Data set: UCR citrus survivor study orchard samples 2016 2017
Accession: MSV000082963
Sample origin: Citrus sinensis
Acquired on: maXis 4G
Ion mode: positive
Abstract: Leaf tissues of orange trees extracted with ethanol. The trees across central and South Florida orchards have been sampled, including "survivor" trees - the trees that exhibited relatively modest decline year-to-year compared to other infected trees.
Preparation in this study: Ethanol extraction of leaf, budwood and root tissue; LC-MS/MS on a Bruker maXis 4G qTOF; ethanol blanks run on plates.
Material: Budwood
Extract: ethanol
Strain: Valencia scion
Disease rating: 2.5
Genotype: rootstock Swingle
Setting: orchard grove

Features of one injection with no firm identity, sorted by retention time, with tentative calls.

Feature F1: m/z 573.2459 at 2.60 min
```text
    573.244(1.000) [precursor]
    207.064(0.168)
    175.040(0.119) [C10H7O3+]
    160.077(0.096) [C10H10NO+]
    177.054(0.076) [C10H9O3+]
    147.044(0.074) [C9H7O2+]
    425.138(0.074)
    385.154(0.071)
    366.133(0.071) [C21H20NO5+]
    167.066(0.059) [C4H11N2O5+]
    571.266(0.047)
    205.136(0.046)
    282.094(0.043) [C20H12NO+]
    311.113(0.043) [C15H19O7+]
```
Best ion formula, uncertain: C29H37N2O10+. This scan alone may not settle the call.

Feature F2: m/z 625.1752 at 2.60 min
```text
    625.177(1.000) [precursor]
    622.027(0.991)
    343.081(0.892) [C18H15O7+]
    463.123(0.634) [C22H23O11+]
    207.065(0.433) [C11H11O4+]
    345.131(0.289) [C19H21O6+]
    445.110(0.244) [C22H21O10+]
    622.206(0.244)
    175.039(0.228) [C10H7O3+]
    397.087(0.200)
    623.032(0.168)
    301.068(0.155)
    201.059(0.151)
    344.082(0.147)
```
Ion formula C28H33O16+; adduct and structure open.

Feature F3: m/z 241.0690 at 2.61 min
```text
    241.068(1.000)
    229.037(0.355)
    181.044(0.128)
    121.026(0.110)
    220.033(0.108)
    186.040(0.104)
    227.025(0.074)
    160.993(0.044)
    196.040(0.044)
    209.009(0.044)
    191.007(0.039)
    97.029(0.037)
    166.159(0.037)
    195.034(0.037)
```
Best ion formula, uncertain: C9H14NaO6+. This scan alone may not settle the call.

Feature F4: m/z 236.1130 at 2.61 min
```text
    159.065(1.000) [C7H11O4+]
    236.111(0.164) [precursor]
    160.071(0.156)
    217.156(0.052)
    85.062(0.048)
    131.077(0.044)
    164.068(0.044)
    175.102(0.044)
    219.090(0.037)
    185.103(0.033)
    213.030(0.033)
    161.068(0.031)
```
Best ion formula, uncertain: C9H18NO6+.
Possible structures for C9H14O6 [M+NH4]+ (probability): triacetin, CC(=O)OCC(COC(C)=O)OC(C)=O, p=0.15; not listed, p=0.85

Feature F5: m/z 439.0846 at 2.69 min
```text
    439.082(1.000) [precursor]
    407.059(0.406) [C16H16NaO11+]
    363.067(0.251) [C15H16NaO9+]
    135.117(0.142) [C10H15+]
    364.080(0.115)
    139.041(0.090)
    289.060(0.088)
    127.041(0.084)
    159.003(0.084)
    317.100(0.084) [C15H18NaO6+]
    137.062(0.077)
    261.147(0.075)
    437.219(0.073)
    123.116(0.067)
```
Ion C17H20NaO12+, likely [M+Na]+ of C17H20O12; structure open. This scan alone may not settle the call.

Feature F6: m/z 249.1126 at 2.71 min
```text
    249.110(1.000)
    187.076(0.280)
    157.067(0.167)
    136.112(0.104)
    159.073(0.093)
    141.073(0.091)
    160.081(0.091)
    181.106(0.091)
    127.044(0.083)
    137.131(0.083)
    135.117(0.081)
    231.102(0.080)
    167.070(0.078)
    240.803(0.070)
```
Best ion formula, uncertain: C14H17O4+.

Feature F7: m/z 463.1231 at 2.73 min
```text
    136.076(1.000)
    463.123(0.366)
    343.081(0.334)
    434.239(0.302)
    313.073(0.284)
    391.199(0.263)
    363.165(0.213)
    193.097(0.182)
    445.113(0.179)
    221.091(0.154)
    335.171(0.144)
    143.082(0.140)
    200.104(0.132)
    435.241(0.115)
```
Best ion formula, uncertain: C22H23O11+. This scan alone may not settle the call. Much of the strong signal is not assigned to this ion.

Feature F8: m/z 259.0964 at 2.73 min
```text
    259.096(1.000) [precursor]
    229.050(0.347) [C13H9O4+]
    227.070(0.160) [C14H11O3+]
    205.053(0.136)
    244.074(0.095)
    189.056(0.070) [C11H9O3+]
    217.048(0.068)
    201.055(0.065) [C12H9O3+]
    218.055(0.057)
    241.088(0.050) [C15H13O3+]
    161.060(0.045) [C10H9O2+]
    228.068(0.039)
    217.089(0.037)
    246.083(0.036)
```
Ion C15H15O4+, likely [M+H]+ of C15H14O4; structure open.
Possible structures for C15H14O4 [M+H]+ (probability): Xanthoxyletin, COc1c2c(cc3oc(=O)ccc13)OC(C)(C)C=C2, p=0.24; 5-Methoxyseselin, COc1cc2c(c3oc(=O)ccc13)C=CC(C)(C)O2, p=0.07; not listed, p=0.69

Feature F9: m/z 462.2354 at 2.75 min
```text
    136.076(1.000) [C8H10NO+]
    462.231(0.441) [precursor]
    171.116(0.241) [C13H15+]
    434.242(0.240) [C21H32N5O5+]
    343.079(0.220)
    313.070(0.196)
    200.107(0.177) [C13H14NO+]
    435.247(0.175)
    292.129(0.165) [C14H18N3O4+]
    207.067(0.159)
    193.097(0.152) [C10H13N2O2+]
    221.091(0.146)
    344.087(0.143)
    235.145(0.122) [C13H19N2O2+]
```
Ion C22H32N5O6+, likely [M+H]+ of C22H31N5O6; structure open. Likely class: Carboxylic acids and derivatives. This scan alone may not settle the call.

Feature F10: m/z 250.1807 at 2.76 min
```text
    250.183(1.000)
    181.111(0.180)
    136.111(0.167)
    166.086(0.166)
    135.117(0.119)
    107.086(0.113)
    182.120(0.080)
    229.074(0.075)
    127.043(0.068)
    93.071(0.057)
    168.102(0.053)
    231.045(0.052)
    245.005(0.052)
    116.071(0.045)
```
Ion C15H24NO2+, likely [M+H]+ of C15H23NO2; structure open.

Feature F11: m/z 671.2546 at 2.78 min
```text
    167.071(1.000) [C9H11O3+]
    405.193(0.999) [C22H29O7+]
    423.204(0.418) [C22H31O8+]
    355.117(0.322) [C20H19O6+]
    406.192(0.291)
    337.107(0.279) [C20H17O5+]
    207.066(0.275) [C11H11O4+]
    201.052(0.198)
    193.085(0.197) [C11H13O3+]
    325.109(0.172) [C19H17O5+]
    346.184(0.157)
    163.073(0.156)
    517.170(0.138)
    249.108(0.131)
```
Best ion formula, uncertain: C31H43O16+. This scan alone may not settle the call.

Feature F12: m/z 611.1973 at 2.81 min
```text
    303.086(1.000) [C16H15O6+]
    153.018(0.233) [C7H5O4+]
    177.054(0.223) [C10H9O3+]
    304.089(0.161)
    465.138(0.150) [C22H25O11+]
    207.066(0.115) [C11H11O4+]
    129.053(0.104) [C6H9O3+]
    449.143(0.096) [C22H25O10+]
    147.067(0.092) [C6H11O4+]
    85.029(0.084) [C4H5O2+]
    325.107(0.063) [C19H17O5+]
    431.144(0.062) [C15H27O14+]
    130.060(0.058)
    171.029(0.052) [C7H7O5+]
```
Tentatively Hesperidin, COc1ccc(C2CC(=O)c3c(O)cc(OC4OC(COC5OC(C)C(O)C(O)C5O)C(O)C(O)C4O)cc3O2)cc1O or a related isomer (C28H34O15, [M+H]+). Likely class: Flavonoids.
Possible structures for C28H34O15 [M+H]+ (probability): Hesperidin, COc1ccc(C2CC(=O)c3c(O)cc(OC4OC(COC5OC(C)C(O)C(O)C5O)C(O)C(O)C4O)cc3O2)cc1O, p=0.63; Neohesperidin, COc1ccc(C2CC(=O)c3c(O)cc(OC4OC(CO)C(O)C(O)C4OC4OC(C)C(O)C(O)C4O)cc3O2)cc1O, p=0.04; Clematin, COc1cc(C2CC(=O)c3c(O)cc(OC4OC(COC5OC(C)C(O)C(O)C5O)C(O)C(O)C4O)cc3O2)ccc1O, p=0.04; not listed, p=0.29

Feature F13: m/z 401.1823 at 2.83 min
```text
    135.117(1.000) [C10H15+]
    136.119(0.203)
    127.041(0.144)
    365.159(0.141) [C19H25O7+]
    119.087(0.093) [C9H11+]
    145.051(0.074) [C6H9O4+]
    93.072(0.071)
    107.082(0.071)
    219.137(0.062) [C14H19O2+]
    355.118(0.062)
    152.068(0.056)
    231.042(0.056)
    249.053(0.054)
    262.151(0.054)
```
Best ion formula, uncertain: C19H29O9+. Possibly formed in the source.

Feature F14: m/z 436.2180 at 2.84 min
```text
    135.117(1.000) [C10H15+]
    145.048(0.135)
    401.176(0.110)
    231.047(0.099)
    249.063(0.093) [C9H13O8+]
    153.126(0.092)
    159.031(0.090)
    105.018(0.086) [C3H5O4+]
    127.041(0.078)
    136.121(0.074)
    402.185(0.067)
    169.122(0.066) [C10H17O2+]
    107.085(0.058) [C8H11+]
    426.181(0.056)
```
Ion C19H34NO10+, likely [M+NH4]+ of C19H30O10; structure open.

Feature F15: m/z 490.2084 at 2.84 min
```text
    177.054(1.000) [C10H9O3+]
    328.155(0.946) [C19H22NO4+]
    490.205(0.345) [precursor]
    329.153(0.206) [C23H21O2+]
    145.029(0.177) [C9H5O2+]
    353.106(0.131)
    121.100(0.125) [C9H13+]
    207.065(0.125) [C11H11O4+]
    325.113(0.120)
    488.192(0.109)
    295.095(0.103) [C18H15O4+]
    175.038(0.102) [C10H7O3+]
    152.104(0.100)
    227.165(0.099) [C13H23O3+]
```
Best ion formula, uncertain: C25H32NO9+.
Possible structures for C25H31NO9 [M+H]+ (probability): COc1cc(C=CC(=O)NCCCc2ccc(O)cc2)ccc1OC1OC(CO)C(O)C(O)C1O (in silico), p=0.08; COc1cc(C=CC(=O)NCCCc2ccc(OC3OC(CO)C(O)C(O)C3O)cc2)ccc1O (in silico), p=0.04; not listed, p=0.88

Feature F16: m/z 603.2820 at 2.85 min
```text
    603.280(1.000) [precursor]
    459.166(0.992) [C25H23N4O5+]
    367.118(0.784)
    474.203(0.585)
    335.090(0.373)
    441.150(0.366) [C31H21O3+]
    201.055(0.365) [C12H9O3+]
    146.061(0.289) [C9H8NO+]
    120.083(0.227)
    293.128(0.225) [C18H17N2O2+]
    167.072(0.177) [C9H11O3+]
    337.107(0.168)
    213.053(0.165)
    147.088(0.153) [C4H11N4O2+]
```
Best ion formula, uncertain: C33H39N4O7+. This scan alone may not settle the call.

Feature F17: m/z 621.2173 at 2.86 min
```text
    355.118(1.000) [C20H19O6+]
    201.055(0.351) [C12H9O3+]
    325.108(0.283) [C19H17O5+]
    177.055(0.205) [C10H9O3+]
    337.107(0.199) [C20H17O5+]
    356.119(0.176)
    517.169(0.138) [C26H29O11+]
    305.078(0.085)
    307.096(0.074) [C19H15O4+]
    487.160(0.074) [C25H27O10+]
    137.061(0.068) [C8H9O2+]
    193.051(0.062) [C10H9O4+]
    499.155(0.062)
    326.111(0.061)
```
Tentatively COc1cc(C2Oc3c(OC)cc(C=CC(=O)OCC4OC(OC(C)(C)C(=O)O)C(O)C(O)C4O)cc3C2CO)ccc1O or a related isomer (C30H36O14, [M+H]+). Likely class: 2-arylbenzofuran flavonoids.
Possible structures for C30H36O14 [M+H]+ (probability): COc1cc(C2Oc3c(OC)cc(C=CC(=O)OCC4OC(OC(C)(C)C(=O)O)C(O)C(O)C4O)cc3C2CO)ccc1O, p=0.57; not listed, p=0.43

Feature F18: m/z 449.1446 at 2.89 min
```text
    303.086(1.000) [C16H15O6+]
    195.030(0.718) [C9H7O5+]
    413.132(0.505)
    431.132(0.418) [C22H23O9+]
    449.143(0.387) [precursor]
    177.054(0.373) [C10H9O3+]
    263.052(0.310)
    191.037(0.286)
    369.091(0.258)
    345.098(0.240) [C18H17O7+]
    395.121(0.202)
    85.024(0.185)
    245.046(0.181) [C13H9O5+]
    413.046(0.171)
```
Best ion formula, uncertain: C22H25O10+.
Possible structures for C22H24O10 [M+H]+ (probability): COc1cc(C2CC(=O)c3c(cc(O)cc3OC3OC(C)C(O)C(O)C3O)O2)ccc1O, p=0.06; COc1ccc(C2CC(=O)c3c(O)cc(OC4OC(C)C(O)C(O)C4O)cc3O2)cc1O, p=0.04; not listed, p=0.90

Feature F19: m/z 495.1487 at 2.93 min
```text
    495.148(1.000) [precursor]
    177.054(0.983)
    409.111(0.796)
    178.059(0.638)
    145.029(0.496) [C9H5O2+]
    146.031(0.185)
    179.061(0.118)
    149.062(0.093)
    410.117(0.089)
    391.102(0.086)
    145.056(0.080)
    247.097(0.076)
    163.063(0.067)
    117.033(0.059) [C8H5O+]
```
Best ion formula, uncertain: C21H28NaO12+. This scan alone may not settle the call.
Possible structures for C21H28O12 [M+Na]+ (probability): COc1cc(C=CC(=O)OCC2OC(OC(C)(C)C(=O)O)C(O)C(O)C2O)cc(OC)c1O, p=0.24; not listed, p=0.76

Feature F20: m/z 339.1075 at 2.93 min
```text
    177.055(1.000) [C10H9O3+]
    337.105(0.977)
    321.097(0.192) [C16H17O7+]
    339.107(0.192) [precursor]
    145.030(0.186)
    195.065(0.142) [C10H11O4+]
    178.058(0.125)
    160.989(0.086)
    270.097(0.073)
    285.112(0.065)
    336.136(0.065)
    191.077(0.063)
    155.092(0.061)
    233.025(0.058)
```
Ion C16H19O8+, likely [M+H]+ of C16H18O8; structure open.

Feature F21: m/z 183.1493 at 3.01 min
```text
    183.149(1.000) [precursor]
    156.139(0.676) [C9H18NO+]
    159.969(0.149)
    141.955(0.108)
    157.139(0.067)
    156.106(0.066)
    158.122(0.043)
    177.042(0.040)
    177.976(0.040)
    139.961(0.038)
    131.975(0.030)
    156.202(0.027)
    142.964(0.026)
    155.956(0.026)
```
Ion C10H19N2O+, likely [M+H]+ of C10H18N2O; structure open. This scan alone may not settle the call.

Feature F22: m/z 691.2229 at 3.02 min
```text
    207.065(1.000) [C11H11O4+]
    205.049(0.782)
    493.133(0.532)
    175.038(0.356)
    331.081(0.342)
    191.070(0.288) [C11H11O3+]
    367.103(0.261)
    303.087(0.212) [C16H15O6+]
    385.126(0.166)
    355.118(0.164)
    177.057(0.151)
    127.039(0.132) [C6H7O3+]
    475.124(0.120)
    223.059(0.113)
```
Ion C31H40NaO16+, likely [M+Na]+ of C31H40O16; structure open. This scan alone may not settle the call.

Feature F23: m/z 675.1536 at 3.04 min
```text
    675.152(1.000) [precursor]
    329.084(0.133)
    347.075(0.105)
    353.024(0.097)
    177.055(0.045) [C10H9O3+]
    207.069(0.040)
    617.118(0.038)
    368.047(0.037)
    613.158(0.036) [C28H30NaO14+]
    385.124(0.028)
    439.064(0.022)
    571.086(0.022)
    137.062(0.021)
    356.123(0.020)
```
Tentatively COc1cc(-c2oc3c(OC)c(O)cc(O)c3c(=O)c2OC2OC(COC(=O)CC(C)(O)CC(=O)O)C(O)C(O)C2O)ccc1O or a related isomer (C29H32O17, [M+Na]+).
Possible structures for C29H32O17 [M+Na]+ (probability): COc1cc(-c2oc3c(OC)c(O)cc(O)c3c(=O)c2OC2OC(COC(=O)CC(C)(O)CC(=O)O)C(O)C(O)C2O)ccc1O, p=0.39; not listed, p=0.61

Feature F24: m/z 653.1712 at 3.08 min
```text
    347.076(1.000) [C17H15O8+]
    337.105(0.150) [C20H17O5+]
    355.119(0.129) [C20H19O6+]
    177.056(0.126) [C10H9O3+]
    332.050(0.108)
    348.081(0.102)
    338.108(0.068)
    653.173(0.066) [precursor]
    207.070(0.047)
    187.058(0.040)
    145.050(0.038)
    127.040(0.036)
    356.125(0.036)
    201.058(0.035)
```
Ion C29H33O17+, likely [M+H]+ of C29H32O17; structure open.
Possible structures for C29H32O17 [M+H]+ (probability): COc1cc(-c2oc3c(OC)c(O)cc(O)c3c(=O)c2OC2OC(COC(=O)CC(C)(O)CC(=O)O)C(O)C(O)C2O)ccc1O, p=0.14; not listed, p=0.86

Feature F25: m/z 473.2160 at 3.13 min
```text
    473.217(1.000) [precursor]
    427.212(0.335) [C25H31O6+]
    455.207(0.247) [C26H31O7+]
    161.059(0.217) [C10H9O2+]
    369.208(0.144) [C23H29O4+]
    267.178(0.139)
    385.200(0.109) [C23H29O5+]
    215.104(0.103)
    409.194(0.100)
    413.196(0.093) [C24H29O6+]
    229.086(0.092) [C14H13O3+]
    395.182(0.088)
    261.127(0.086) [C19H17O+]
    369.175(0.086)
```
Ion C26H33O8+, likely [M+H]+ of C26H32O8; structure open.
Possible structures for C26H32O8 [M+H]+ (probability): Obacunoic acid, CC(C)(O)C1CC(=O)C2(C)C(CCC3(C)C(c4ccoc4)OC(=O)C4OC432)C1(C)C=CC(=O)O, p=0.20; CC1(C)OC2CC(=O)OCC23C1CC(O)C1(C)C3CCC2(C)C(c3ccoc3)OC(=O)C3OC321, p=0.11; not listed, p=0.69

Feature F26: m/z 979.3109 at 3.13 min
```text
    207.067(1.000) [C11H11O4+]
    303.088(0.351) [C16H15O6+]
    208.069(0.257)
    369.115(0.250) [C24H17O4+]
    177.053(0.221)
    137.061(0.173) [C8H9O2+]
    977.300(0.173)
    175.041(0.159)
    465.149(0.111)
    179.068(0.096)
    239.096(0.096)
    261.045(0.096) [C6H13O11+]
    321.106(0.091) [C9H21O12+]
    549.680(0.089)
```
Best ion formula, uncertain: C45H55O24+.

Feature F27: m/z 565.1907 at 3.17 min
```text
    207.066(1.000) [C11H11O4+]
    177.055(0.443) [C10H9O3+]
    175.038(0.246) [C10H7O3+]
    369.116(0.210)
    197.080(0.176) [C10H13O4+]
    337.108(0.136) [C20H17O5+]
    179.072(0.109) [C10H11O3+]
    370.114(0.102)
    208.075(0.077)
    219.072(0.075)
    178.061(0.065)
    119.048(0.064) [C8H7O+]
    325.109(0.061) [C19H17O5+]
    367.121(0.060)
```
Best ion formula, uncertain: C27H33O13+.

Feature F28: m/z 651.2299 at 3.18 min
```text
    347.078(1.000) [C17H15O8+]
    137.061(0.938) [C8H9O2+]
    385.127(0.814) [C21H21O7+]
    471.151(0.635) [C21H27O12+]
    207.065(0.479) [C11H11O4+]
    332.054(0.332)
    348.082(0.249)
    231.063(0.202)
    223.062(0.183) [C11H11O5+]
    386.135(0.180)
    472.153(0.160)
    177.054(0.157) [C10H9O3+]
    205.049(0.151) [C11H9O4+]
    367.115(0.125)
```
Best ion formula, uncertain: C31H39O15+.
Possible structures for C31H38O15 [M+H]+ (probability): COc1cc(C2Oc3c(OC)cc(C=CC(=O)OCC4OC(OC(C)(C)C(=O)O)C(O)C(O)C4O)cc3C2CO)cc(OC)c1O (in silico), p=0.10; not listed, p=0.90

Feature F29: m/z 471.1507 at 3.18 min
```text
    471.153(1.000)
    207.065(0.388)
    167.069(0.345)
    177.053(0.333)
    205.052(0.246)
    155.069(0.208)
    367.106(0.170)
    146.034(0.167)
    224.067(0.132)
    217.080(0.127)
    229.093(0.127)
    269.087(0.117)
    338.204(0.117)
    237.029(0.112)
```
Best ion formula, uncertain: C21H27O12+. This scan alone may not settle the call.
